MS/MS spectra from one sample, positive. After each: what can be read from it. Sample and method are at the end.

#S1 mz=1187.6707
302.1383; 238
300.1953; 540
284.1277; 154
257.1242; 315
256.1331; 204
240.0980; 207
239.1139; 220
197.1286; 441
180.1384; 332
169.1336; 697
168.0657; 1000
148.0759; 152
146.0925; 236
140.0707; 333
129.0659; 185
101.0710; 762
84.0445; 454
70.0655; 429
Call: Small ions: 169.1336 C9H17N2O+, 168.0657 C8H10NO3+, 140.0707 C7H10NO2+, 129.0659 C5H9N2O2+, 101.0710 C4H9N2O+, 84.0445 C4H6NO+, 70.0655 C4H8N+. Commonly read as 84.0445 (glutamate or glutamine fragment), 70.0655 (proline immonium), though other structures fit. Formula: undetermined. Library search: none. Observed at 270 s.

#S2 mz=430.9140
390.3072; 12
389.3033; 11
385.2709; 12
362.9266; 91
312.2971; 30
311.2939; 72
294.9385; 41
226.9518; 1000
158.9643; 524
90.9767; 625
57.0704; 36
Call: Likely inorganic or metal-containing ion. Confidence 0.80. Observed at 424 s.

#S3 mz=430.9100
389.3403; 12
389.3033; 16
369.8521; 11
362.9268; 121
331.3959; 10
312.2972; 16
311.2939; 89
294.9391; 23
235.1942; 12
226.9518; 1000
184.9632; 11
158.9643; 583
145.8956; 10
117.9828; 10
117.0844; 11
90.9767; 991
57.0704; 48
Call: Likely inorganic or metal-containing ion. Confidence 0.80. Observed at 427 s.

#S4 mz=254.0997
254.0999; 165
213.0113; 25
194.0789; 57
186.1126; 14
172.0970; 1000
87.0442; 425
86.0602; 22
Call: Tentatively 2-[acetyl(2-acetyloxyethyl)amino]ethyl acetate, CC(=O)OCCN(CCOC(C)=O)C(C)=O (C10H17NO5, [M+Na]+). Likely class: Carboxylic acids and derivatives. Confidence 0.65. Observed at 413 s.
Ranked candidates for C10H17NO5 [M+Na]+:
65% 2-[acetyl(2-acetyloxyethyl)amino]ethyl acetate, CC(=O)OCCN(CCOC(C)=O)C(C)=O
35% none of these
Fragment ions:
87.0442: C4H7O2+
172.0970: C8H14NO3+ loss of C2H3NaO2
194.0789: C8H13NNaO3+ loss of C2H4O2
254.0999: C10H17NNaO5+ precursor

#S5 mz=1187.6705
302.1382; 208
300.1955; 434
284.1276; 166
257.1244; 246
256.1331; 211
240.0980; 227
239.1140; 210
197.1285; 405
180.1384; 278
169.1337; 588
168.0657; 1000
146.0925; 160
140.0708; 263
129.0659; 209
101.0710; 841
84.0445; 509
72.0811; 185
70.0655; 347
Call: Small ions: 169.1337 C9H17N2O+, 168.0657 C8H10NO3+, 140.0708 C7H10NO2+, 129.0659 C5H9N2O2+, 101.0710 C4H9N2O+, 84.0445 C4H6NO+, 72.0811 C4H10N+, 70.0655 C4H8N+. Commonly read as 84.0445 (glutamate or glutamine fragment), 70.0655 (proline immonium), though other structures fit. Formula: undetermined. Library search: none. Observed at 273 s.

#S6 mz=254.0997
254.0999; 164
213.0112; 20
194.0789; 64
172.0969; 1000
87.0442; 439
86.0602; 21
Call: Tentatively 2-[acetyl(2-acetyloxyethyl)amino]ethyl acetate, CC(=O)OCCN(CCOC(C)=O)C(C)=O (C10H17NO5, [M+Na]+). Likely class: Carboxylic acids and derivatives. Confidence 0.65. Observed at 384 s.
Ranked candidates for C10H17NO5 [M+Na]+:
65% 2-[acetyl(2-acetyloxyethyl)amino]ethyl acetate, CC(=O)OCCN(CCOC(C)=O)C(C)=O
35% none of these
Fragment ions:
87.0442: C4H7O2+
172.0969: C8H14NO3+ loss of C2H3NaO2
194.0789: C8H13NNaO3+ loss of C2H4O2
254.0999: C10H17NNaO5+ precursor

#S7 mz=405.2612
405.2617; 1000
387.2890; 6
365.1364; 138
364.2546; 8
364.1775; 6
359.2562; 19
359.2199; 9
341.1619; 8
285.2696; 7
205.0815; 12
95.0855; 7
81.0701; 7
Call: Precursor loses CH2O2 to 359.2562. Small ions: 95.0855 C7H11+, 81.0701 C6H9+. Formula: undetermined. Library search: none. Observed at 315 s.

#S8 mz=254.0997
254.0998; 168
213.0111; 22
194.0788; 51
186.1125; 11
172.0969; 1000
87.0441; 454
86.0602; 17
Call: Tentatively 2-[acetyl(2-acetyloxyethyl)amino]ethyl acetate, CC(=O)OCCN(CCOC(C)=O)C(C)=O (C10H17NO5, [M+Na]+). Likely class: Carboxylic acids and derivatives. Confidence 0.65. Observed at 391 s.
Ranked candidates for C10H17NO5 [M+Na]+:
65% 2-[acetyl(2-acetyloxyethyl)amino]ethyl acetate, CC(=O)OCCN(CCOC(C)=O)C(C)=O
35% none of these
Fragment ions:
87.0441: C4H7O2+
172.0969: C8H14NO3+ loss of C2H3NaO2
194.0788: C8H13NNaO3+ loss of C2H4O2
254.0998: C10H17NNaO5+ precursor

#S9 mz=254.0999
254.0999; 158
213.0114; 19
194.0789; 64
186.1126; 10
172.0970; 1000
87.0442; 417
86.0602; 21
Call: Tentatively 2-[acetyl(2-acetyloxyethyl)amino]ethyl acetate, CC(=O)OCCN(CCOC(C)=O)C(C)=O (C10H17NO5, [M+Na]+). Likely class: Carboxylic acids and derivatives. Confidence 0.65. Observed at 419 s.
Ranked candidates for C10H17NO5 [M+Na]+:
65% 2-[acetyl(2-acetyloxyethyl)amino]ethyl acetate, CC(=O)OCCN(CCOC(C)=O)C(C)=O
35% none of these
Fragment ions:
87.0442: C4H7O2+
172.0970: C8H14NO3+ loss of C2H3NaO2
194.0789: C8H13NNaO3+ loss of C2H4O2
254.0999: C10H17NNaO5+ precursor

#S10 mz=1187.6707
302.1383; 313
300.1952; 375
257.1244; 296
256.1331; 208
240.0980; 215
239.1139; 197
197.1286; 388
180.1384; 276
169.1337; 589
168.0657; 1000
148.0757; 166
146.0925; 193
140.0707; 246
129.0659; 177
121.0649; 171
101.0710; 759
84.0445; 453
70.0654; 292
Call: Small ions: 169.1337 C9H17N2O+, 168.0657 C8H10NO3+, 140.0707 C7H10NO2+, 129.0659 C5H9N2O2+, 121.0649 C8H9O+, 101.0710 C4H9N2O+, 84.0445 C4H6NO+, 70.0654 C4H8N+. Commonly read as 84.0445 (glutamate or glutamine fragment), 70.0654 (proline immonium), though other structures fit. Formula: undetermined. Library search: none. Observed at 281 s.

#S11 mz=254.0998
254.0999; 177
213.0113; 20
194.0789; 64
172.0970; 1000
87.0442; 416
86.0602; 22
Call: Tentatively 2-[acetyl(2-acetyloxyethyl)amino]ethyl acetate, CC(=O)OCCN(CCOC(C)=O)C(C)=O (C10H17NO5, [M+Na]+). Likely class: Carboxylic acids and derivatives. Confidence 0.65. Observed at 405 s.
Ranked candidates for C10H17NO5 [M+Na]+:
65% 2-[acetyl(2-acetyloxyethyl)amino]ethyl acetate, CC(=O)OCCN(CCOC(C)=O)C(C)=O
35% none of these
Fragment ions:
87.0442: C4H7O2+
172.0970: C8H14NO3+ loss of C2H3NaO2
194.0789: C8H13NNaO3+ loss of C2H4O2
254.0999: C10H17NNaO5+ precursor

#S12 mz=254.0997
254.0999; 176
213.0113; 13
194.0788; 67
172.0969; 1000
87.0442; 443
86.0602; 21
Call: Tentatively 2-[acetyl(2-acetyloxyethyl)amino]ethyl acetate, CC(=O)OCCN(CCOC(C)=O)C(C)=O (C10H17NO5, [M+Na]+). Likely class: Carboxylic acids and derivatives. Confidence 0.65. Observed at 376 s.
Ranked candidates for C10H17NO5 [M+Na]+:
65% 2-[acetyl(2-acetyloxyethyl)amino]ethyl acetate, CC(=O)OCCN(CCOC(C)=O)C(C)=O
35% none of these
Fragment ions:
87.0442: C4H7O2+
172.0969: C8H14NO3+ loss of C2H3NaO2
194.0788: C8H13NNaO3+ loss of C2H4O2
254.0999: C10H17NNaO5+ precursor

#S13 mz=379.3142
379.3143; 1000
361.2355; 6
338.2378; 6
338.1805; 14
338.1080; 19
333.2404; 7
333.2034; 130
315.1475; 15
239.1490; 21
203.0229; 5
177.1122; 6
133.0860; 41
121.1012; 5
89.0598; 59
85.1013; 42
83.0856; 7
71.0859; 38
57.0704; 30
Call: Small ions: 133.0860 C6H13O3+, 89.0598 C4H9O2+, 85.1013 C6H13+, 83.0856 C6H11+, 71.0859 C5H11+, 57.0704 C4H9+. Commonly read as 133.0860 (polyethylene glycol unit), 89.0598 (polyethylene glycol unit), though other structures fit. Formula: undetermined. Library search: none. Observed at 303 s.

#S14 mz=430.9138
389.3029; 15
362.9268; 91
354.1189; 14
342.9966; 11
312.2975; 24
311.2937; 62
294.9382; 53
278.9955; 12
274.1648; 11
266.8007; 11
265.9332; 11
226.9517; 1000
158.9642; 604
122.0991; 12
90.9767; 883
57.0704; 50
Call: Likely inorganic or metal-containing ion. Confidence 0.80. Observed at 413 s.

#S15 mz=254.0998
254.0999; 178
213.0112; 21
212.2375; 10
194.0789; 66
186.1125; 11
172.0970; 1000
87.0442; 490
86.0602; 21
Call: Tentatively 2-[acetyl(2-acetyloxyethyl)amino]ethyl acetate, CC(=O)OCCN(CCOC(C)=O)C(C)=O (C10H17NO5, [M+Na]+). Likely class: Carboxylic acids and derivatives. Confidence 0.65. Observed at 423 s.
Ranked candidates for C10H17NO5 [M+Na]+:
65% 2-[acetyl(2-acetyloxyethyl)amino]ethyl acetate, CC(=O)OCCN(CCOC(C)=O)C(C)=O
35% none of these
Fragment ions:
87.0442: C4H7O2+
172.0970: C8H14NO3+ loss of C2H3NaO2
194.0789: C8H13NNaO3+ loss of C2H4O2
254.0999: C10H17NNaO5+ precursor

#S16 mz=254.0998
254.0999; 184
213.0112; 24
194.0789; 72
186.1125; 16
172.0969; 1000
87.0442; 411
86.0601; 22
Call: Tentatively 2-[acetyl(2-acetyloxyethyl)amino]ethyl acetate, CC(=O)OCCN(CCOC(C)=O)C(C)=O (C10H17NO5, [M+Na]+). Likely class: Carboxylic acids and derivatives. Confidence 0.65. Observed at 428 s.
Ranked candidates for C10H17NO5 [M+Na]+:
65% 2-[acetyl(2-acetyloxyethyl)amino]ethyl acetate, CC(=O)OCCN(CCOC(C)=O)C(C)=O
35% none of these
Fragment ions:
87.0442: C4H7O2+
172.0969: C8H14NO3+ loss of C2H3NaO2
194.0789: C8H13NNaO3+ loss of C2H4O2
254.0999: C10H17NNaO5+ precursor

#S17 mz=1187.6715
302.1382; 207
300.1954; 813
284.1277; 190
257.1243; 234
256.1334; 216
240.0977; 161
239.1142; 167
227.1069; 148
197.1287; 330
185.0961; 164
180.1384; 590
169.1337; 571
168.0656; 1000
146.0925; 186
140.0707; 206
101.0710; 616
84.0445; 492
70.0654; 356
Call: Small ions: 169.1337 C9H17N2O+, 168.0656 C8H10NO3+, 140.0707 C7H10NO2+, 101.0710 C4H9N2O+, 84.0445 C4H6NO+, 70.0654 C4H8N+. Commonly read as 84.0445 (glutamate or glutamine fragment), 70.0654 (proline immonium), though other structures fit. Formula: undetermined. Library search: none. Observed at 286 s.

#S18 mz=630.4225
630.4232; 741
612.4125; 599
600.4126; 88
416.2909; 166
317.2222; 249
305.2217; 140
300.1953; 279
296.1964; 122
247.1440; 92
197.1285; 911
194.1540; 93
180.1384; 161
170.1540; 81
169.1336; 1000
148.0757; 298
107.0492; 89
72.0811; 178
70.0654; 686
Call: C34H56N5O6+; most likely C34H55N5O6 as [M+H]+. No structure assigned. Confidence 0.77. Observed at 275 s.
Fragment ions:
70.0654: C4H8N+
72.0811: C4H10N+
107.0492: C7H7O+
148.0757: C9H10NO+
169.1336: C9H17N2O+
170.1540: C10H20NO+
180.1384: C11H18NO+
194.1540: C12H20NO+
197.1285: C10H17N2O2+
247.1440: C14H19N2O2+
296.1964: C15H26N3O3+
300.1953: C19H26NO2+
305.2217: C18H29N2O2+
317.2222: C19H29N2O2+
416.2909: C24H38N3O3+
600.4126: C33H54N5O5+ loss of CH2O
612.4125: C34H54N5O5+ loss of H2O
630.4232: C34H56N5O6+ precursor

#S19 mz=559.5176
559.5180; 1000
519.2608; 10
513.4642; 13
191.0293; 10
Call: Composition C34H68N2NaO2+; not identified further. This ion alone may not settle the call. Observed at 417 s.

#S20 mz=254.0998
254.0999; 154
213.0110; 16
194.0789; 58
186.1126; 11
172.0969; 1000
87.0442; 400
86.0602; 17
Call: Tentatively 2-[acetyl(2-acetyloxyethyl)amino]ethyl acetate, CC(=O)OCCN(CCOC(C)=O)C(C)=O (C10H17NO5, [M+Na]+). Likely class: Carboxylic acids and derivatives. Confidence 0.65. Observed at 398 s.
Ranked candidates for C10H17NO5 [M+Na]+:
65% 2-[acetyl(2-acetyloxyethyl)amino]ethyl acetate, CC(=O)OCCN(CCOC(C)=O)C(C)=O
35% none of these
Fragment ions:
87.0442: C4H7O2+
172.0969: C8H14NO3+ loss of C2H3NaO2
194.0789: C8H13NNaO3+ loss of C2H4O2
254.0999: C10H17NNaO5+ precursor

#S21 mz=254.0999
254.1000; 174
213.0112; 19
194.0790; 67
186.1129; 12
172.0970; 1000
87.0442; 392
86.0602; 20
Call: Tentatively 2-[acetyl(2-acetyloxyethyl)amino]ethyl acetate, CC(=O)OCCN(CCOC(C)=O)C(C)=O (C10H17NO5, [M+Na]+). Likely class: Carboxylic acids and derivatives. Confidence 0.65. Observed at 401 s.
Ranked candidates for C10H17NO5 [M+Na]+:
65% 2-[acetyl(2-acetyloxyethyl)amino]ethyl acetate, CC(=O)OCCN(CCOC(C)=O)C(C)=O
35% none of these
Fragment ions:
87.0442: C4H7O2+
172.0970: C8H14NO3+ loss of C2H3NaO2
194.0790: C8H13NNaO3+ loss of C2H4O2
254.1000: C10H17NNaO5+ precursor

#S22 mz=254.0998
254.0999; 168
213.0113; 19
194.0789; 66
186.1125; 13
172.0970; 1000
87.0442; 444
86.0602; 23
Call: Tentatively 2-[acetyl(2-acetyloxyethyl)amino]ethyl acetate, CC(=O)OCCN(CCOC(C)=O)C(C)=O (C10H17NO5, [M+Na]+). Likely class: Carboxylic acids and derivatives. Confidence 0.65. Observed at 395 s.
Ranked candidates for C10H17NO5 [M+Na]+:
65% 2-[acetyl(2-acetyloxyethyl)amino]ethyl acetate, CC(=O)OCCN(CCOC(C)=O)C(C)=O
35% none of these
Fragment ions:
87.0442: C4H7O2+
172.0970: C8H14NO3+ loss of C2H3NaO2
194.0789: C8H13NNaO3+ loss of C2H4O2
254.0999: C10H17NNaO5+ precursor

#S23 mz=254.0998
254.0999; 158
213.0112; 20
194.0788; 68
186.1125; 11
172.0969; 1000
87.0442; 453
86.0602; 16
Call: Tentatively 2-[acetyl(2-acetyloxyethyl)amino]ethyl acetate, CC(=O)OCCN(CCOC(C)=O)C(C)=O (C10H17NO5, [M+Na]+). Likely class: Carboxylic acids and derivatives. Confidence 0.65. Observed at 409 s.
Ranked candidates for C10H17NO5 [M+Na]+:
65% 2-[acetyl(2-acetyloxyethyl)amino]ethyl acetate, CC(=O)OCCN(CCOC(C)=O)C(C)=O
35% none of these
Fragment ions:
87.0442: C4H7O2+
172.0969: C8H14NO3+ loss of C2H3NaO2
194.0788: C8H13NNaO3+ loss of C2H4O2
254.0999: C10H17NNaO5+ precursor

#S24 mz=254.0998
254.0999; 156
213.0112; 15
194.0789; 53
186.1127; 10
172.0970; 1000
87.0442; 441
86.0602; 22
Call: Tentatively 2-[acetyl(2-acetyloxyethyl)amino]ethyl acetate, CC(=O)OCCN(CCOC(C)=O)C(C)=O (C10H17NO5, [M+Na]+). Likely class: Carboxylic acids and derivatives. Confidence 0.65. Observed at 380 s.
Ranked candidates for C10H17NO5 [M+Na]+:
65% 2-[acetyl(2-acetyloxyethyl)amino]ethyl acetate, CC(=O)OCCN(CCOC(C)=O)C(C)=O
35% none of these
Fragment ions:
87.0442: C4H7O2+
172.0970: C8H14NO3+ loss of C2H3NaO2
194.0789: C8H13NNaO3+ loss of C2H4O2
254.0999: C10H17NNaO5+ precursor

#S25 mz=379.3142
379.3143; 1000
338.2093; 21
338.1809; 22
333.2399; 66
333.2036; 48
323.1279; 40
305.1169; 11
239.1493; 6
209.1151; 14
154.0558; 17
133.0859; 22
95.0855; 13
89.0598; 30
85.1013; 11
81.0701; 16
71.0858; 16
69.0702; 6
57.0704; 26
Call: Small ions: 95.0855 C7H11+, 89.0598 C4H9O2+, 85.1013 C6H13+, 81.0701 C6H9+, 71.0858 C5H11+, 69.0702 C5H9+, 57.0704 C4H9+. Commonly read as 89.0598 (polyethylene glycol unit), though other structures fit. Formula: undetermined. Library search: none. Observed at 309 s.

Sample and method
Organism or sample type: Methylobacter tundripaludum
Acquired on: Q-Exactive
Preparation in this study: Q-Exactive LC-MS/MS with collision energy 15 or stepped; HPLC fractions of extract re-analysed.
Method: stepped collision energy
Dataset: Methylobacter Natural Product Discovery
